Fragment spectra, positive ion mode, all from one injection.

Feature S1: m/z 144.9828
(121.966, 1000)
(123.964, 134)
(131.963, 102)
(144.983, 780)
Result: Reads as inorganic or metal-containing ion. Estimated probability 0.80. RT 848 s.

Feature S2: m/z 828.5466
(86.097, 75) [C5H12N+]
(146.980, 190)
(164.993, 125) [C2H7NaO5P+]
(179.979, 83)
(184.074, 590)
(422.881, 75)
(623.515, 92)
(645.491, 206)
(646.480, 215)
(647.491, 98)
(698.492, 92)
(756.550, 90)
(757.572, 137)
(769.478, 473) [C43H71NaO8P+ (loss of C3H9N)]
(770.481, 108)
(824.537, 163)
(825.579, 133)
(828.556, 1000) [precursor]
Result: Composition C46H80NNaO8P+; not identified further. This scan alone may not settle the call. Estimated probability 0.92. RT 851 s.

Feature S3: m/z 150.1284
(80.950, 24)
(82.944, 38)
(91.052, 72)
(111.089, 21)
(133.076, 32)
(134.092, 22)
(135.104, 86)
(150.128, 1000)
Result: Composition C10H16N+; not identified further. This scan alone may not settle the call. RT 852 s.

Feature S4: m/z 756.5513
(146.983, 75) [C4H4O4P+]
(184.074, 1000) [C5H15NO4P+]
(185.079, 37)
(551.511, 35)
(573.482, 32)
(697.479, 66) [C39H70O8P+ (loss of C3H9N)]
(756.555, 308) [precursor]
Result: C42H79NO8P+; most likely C42H78NO8P as [M+H]+. No structure assigned. This scan alone may not settle the call. Estimated probability 0.83. RT 857 s.

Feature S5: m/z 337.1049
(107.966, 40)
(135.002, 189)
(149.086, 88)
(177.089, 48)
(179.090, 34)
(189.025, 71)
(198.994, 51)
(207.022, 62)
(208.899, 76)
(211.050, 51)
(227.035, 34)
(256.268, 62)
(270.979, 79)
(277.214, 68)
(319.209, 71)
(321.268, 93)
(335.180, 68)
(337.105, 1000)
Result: Ion formula probably C18H18NaO5+. This scan alone may not settle the call. RT 857 s.

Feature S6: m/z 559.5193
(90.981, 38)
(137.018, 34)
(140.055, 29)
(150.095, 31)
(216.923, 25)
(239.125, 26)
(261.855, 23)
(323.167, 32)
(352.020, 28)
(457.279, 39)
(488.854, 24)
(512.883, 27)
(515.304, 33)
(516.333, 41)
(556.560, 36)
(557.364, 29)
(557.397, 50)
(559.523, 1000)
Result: Composition C34H68N2NaO2+; not identified further. This ion alone may not settle the call. RT 860 s.

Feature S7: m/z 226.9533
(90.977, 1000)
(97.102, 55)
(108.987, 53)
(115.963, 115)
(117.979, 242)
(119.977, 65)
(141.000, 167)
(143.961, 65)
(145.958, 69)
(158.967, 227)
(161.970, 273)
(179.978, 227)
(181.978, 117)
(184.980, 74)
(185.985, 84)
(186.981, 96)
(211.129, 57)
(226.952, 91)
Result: Reads as inorganic or metal-containing ion. This scan alone may not settle the call. Estimated probability 0.78. RT 866 s.

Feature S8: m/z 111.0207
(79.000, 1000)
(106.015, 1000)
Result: Ion formula probably C2H8O3P+. This scan alone may not settle the call. RT 868 s.

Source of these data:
Acquired on: maXis
Preparation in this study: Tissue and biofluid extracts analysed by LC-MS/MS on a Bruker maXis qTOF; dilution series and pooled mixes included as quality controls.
Run details: run type: pooled QC
Study: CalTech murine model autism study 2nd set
